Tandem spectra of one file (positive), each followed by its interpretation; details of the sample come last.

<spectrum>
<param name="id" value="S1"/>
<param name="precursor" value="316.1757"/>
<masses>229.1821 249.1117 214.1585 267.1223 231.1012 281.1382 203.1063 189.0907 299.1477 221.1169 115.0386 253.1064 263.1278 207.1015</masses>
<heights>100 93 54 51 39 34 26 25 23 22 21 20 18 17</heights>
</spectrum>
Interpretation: C15H26NO6+; most likely C15H22O6 as [M+NH4]+. No structure assigned. Eluted at 5.6 min.
Peak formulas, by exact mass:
  299.1477 = C15H23O6+
  281.1382 = C15H21O5+
  267.1223 = C14H19O5+
  263.1278 = C15H19O4+
  253.1064 = C13H17O5+
  249.1117 = C14H17O4+
  231.1012 = C14H15O3+
  221.1169 = C13H17O3+
  207.1015 = C12H15O3+
  203.1063 = C13H15O2+
  189.0907 = C12H13O2+
  115.0386 = C5H7O3+

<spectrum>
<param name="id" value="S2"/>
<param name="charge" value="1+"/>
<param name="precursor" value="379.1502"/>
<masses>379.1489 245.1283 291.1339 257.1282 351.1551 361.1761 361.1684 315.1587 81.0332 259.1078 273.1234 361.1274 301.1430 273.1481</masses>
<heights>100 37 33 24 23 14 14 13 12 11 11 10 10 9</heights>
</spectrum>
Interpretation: Best ion formula, uncertain: C18H23N2O7+. A better scan would help confirm this. Eluted at 5.6 min.
Peak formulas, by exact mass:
  379.1489 = C18H23N2O7+ (precursor)
  351.1551 = C17H23N2O6+
  291.1339 = C15H19N2O4+
  273.1481 = C17H21O3+
  273.1234 = C15H17N2O3+
  259.1078 = C14H15N2O3+
  257.1282 = C15H17N2O2+
  245.1283 = C14H17N2O2+
  81.0332 = C5H5O+

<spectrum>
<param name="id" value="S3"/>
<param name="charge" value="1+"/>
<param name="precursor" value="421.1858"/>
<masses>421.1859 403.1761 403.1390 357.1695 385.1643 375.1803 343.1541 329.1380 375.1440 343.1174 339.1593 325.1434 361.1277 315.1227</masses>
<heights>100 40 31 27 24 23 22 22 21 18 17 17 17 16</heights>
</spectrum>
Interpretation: C22H29O8+; most likely C22H28O8 as [M+H]+. No structure assigned. Eluted at 5.6 min.
Peak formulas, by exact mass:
  421.1859 = C22H29O8+ (precursor)
  385.1643 = C22H25O6+
  375.1803 = C21H27O6+
  375.1440 = C20H23O7+
  361.1277 = C19H21O7+
  357.1695 = C21H25O5+
  343.1541 = C20H23O5+
  343.1174 = C19H19O6+
  339.1593 = C21H23O4+
  329.1380 = C19H21O5+
  325.1434 = C20H21O4+
  315.1227 = C18H19O5+

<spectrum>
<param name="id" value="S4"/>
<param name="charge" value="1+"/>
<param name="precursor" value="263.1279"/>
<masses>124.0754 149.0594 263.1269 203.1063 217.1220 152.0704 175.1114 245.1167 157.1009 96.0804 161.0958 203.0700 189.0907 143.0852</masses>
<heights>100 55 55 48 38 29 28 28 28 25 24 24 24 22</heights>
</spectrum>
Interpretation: Composition C15H19O4+; not identified further. Eluted at 5.7 min.
Peak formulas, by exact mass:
  263.1269 = C15H19O4+ (precursor)
  245.1167 = C15H17O3+
  217.1220 = C14H17O2+
  203.1063 = C13H15O2+
  203.0700 = C12H11O3+
  189.0907 = C12H13O2+
  175.1114 = C12H15O+
  161.0958 = C11H13O+
  157.1009 = C12H13+
  149.0594 = C9H9O2+
  143.0852 = C11H11+

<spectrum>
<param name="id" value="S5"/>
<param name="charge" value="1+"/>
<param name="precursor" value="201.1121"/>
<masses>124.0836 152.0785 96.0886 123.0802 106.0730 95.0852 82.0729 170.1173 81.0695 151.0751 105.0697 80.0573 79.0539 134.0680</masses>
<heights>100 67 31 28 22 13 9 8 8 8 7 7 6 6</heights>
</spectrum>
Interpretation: Composition C10H17O4+; not identified further. A better scan would help confirm this. Much of the strong signal is not assigned to this ion. Eluted at 5.7 min.

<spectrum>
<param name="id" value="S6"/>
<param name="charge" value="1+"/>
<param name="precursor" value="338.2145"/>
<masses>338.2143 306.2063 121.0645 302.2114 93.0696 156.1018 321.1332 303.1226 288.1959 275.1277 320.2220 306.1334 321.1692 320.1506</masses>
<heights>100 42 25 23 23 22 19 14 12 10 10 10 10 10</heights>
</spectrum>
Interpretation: Low-mass fragments fit 156.1018 C8H14NO2+, 121.0645 C8H9O+, 93.0696 C7H9+. Eluted at 5.7 min.

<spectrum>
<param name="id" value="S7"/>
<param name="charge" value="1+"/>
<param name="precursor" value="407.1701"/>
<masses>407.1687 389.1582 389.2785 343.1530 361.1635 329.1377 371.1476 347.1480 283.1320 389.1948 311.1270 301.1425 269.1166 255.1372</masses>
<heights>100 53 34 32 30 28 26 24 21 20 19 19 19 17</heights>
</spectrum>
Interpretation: C21H27O8+; most likely C21H26O8 as [M+H]+. No structure assigned. A better scan would help confirm this. Eluted at 5.8 min.
Structure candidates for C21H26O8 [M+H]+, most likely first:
  Ailantinol A, COC(=O)C(C)C1CC(=O)OC2CC3C(C)=CC(=O)C(O)C3(C)C3C(=O)OCC213: 0.27
  not listed: 0.73
Peak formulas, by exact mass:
  407.1687 = C21H27O8+ (precursor)
  389.1582 = C21H25O7+
  371.1476 = C21H23O6+
  361.1635 = C20H25O6+
  347.1480 = C19H23O6+
  343.1530 = C20H23O5+
  329.1377 = C19H21O5+
  311.1270 = C19H19O4+
  301.1425 = C18H21O4+
  283.1320 = C18H19O3+
  269.1166 = C17H17O3+
  255.1372 = C17H19O2+

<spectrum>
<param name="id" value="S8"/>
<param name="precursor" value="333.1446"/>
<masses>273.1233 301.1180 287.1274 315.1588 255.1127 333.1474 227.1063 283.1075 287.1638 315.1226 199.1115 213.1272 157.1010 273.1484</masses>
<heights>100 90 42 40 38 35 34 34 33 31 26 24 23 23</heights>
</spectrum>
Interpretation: Best ion formula, uncertain: C17H21N2O5+. The call may need more than this one scan. Eluted at 5.8 min.
Peak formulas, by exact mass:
  333.1474 = C17H21N2O5+ (precursor)
  301.1180 = C16H17N2O4+
  283.1075 = C16H15N2O3+
  273.1233 = C15H17N2O3+
  255.1127 = C15H15N2O2+
  227.1063 = C15H15O2+
  213.1272 = C15H17O+
  199.1115 = C14H15O+
  157.1010 = C12H13+

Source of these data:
Acquired on: Orbitrap Fusion Lumos
Study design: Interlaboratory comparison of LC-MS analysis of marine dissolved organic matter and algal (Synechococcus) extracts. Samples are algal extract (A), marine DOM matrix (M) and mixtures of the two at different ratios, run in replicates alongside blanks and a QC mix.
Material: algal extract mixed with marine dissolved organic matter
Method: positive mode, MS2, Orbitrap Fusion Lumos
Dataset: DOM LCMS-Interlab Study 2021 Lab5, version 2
